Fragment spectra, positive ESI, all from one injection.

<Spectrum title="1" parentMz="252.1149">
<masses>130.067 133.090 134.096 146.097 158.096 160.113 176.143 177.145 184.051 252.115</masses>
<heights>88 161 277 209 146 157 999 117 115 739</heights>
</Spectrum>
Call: Losses from the precursor: C5H8 to 184.051. Candidate ion formulas, none certain: C14H19ClNO+ 0.32. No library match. Retention 854 s.

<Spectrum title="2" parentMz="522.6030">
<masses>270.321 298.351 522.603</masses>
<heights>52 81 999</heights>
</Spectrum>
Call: Ion formula probably C36H76N+. This scan alone may not settle the call. Retention 813 s.

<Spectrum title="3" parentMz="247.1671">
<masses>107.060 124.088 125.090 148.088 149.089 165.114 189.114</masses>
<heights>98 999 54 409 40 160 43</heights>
<label>"C6H7N2+" "C6H10N3+" "" "C8H10N3+" "" "C8H13N4+" "C10H13N4+"</label>
</Spectrum>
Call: Ion formula probably C12H19N6+. (p = 0.74). Retention 855 s.

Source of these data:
Species named by the depositors: Homo sapiens
MS platform: maXis
Material: child mattress dust
Health: no asthma
Dataset: Mattress Dust
Tags: asthma
MassIVE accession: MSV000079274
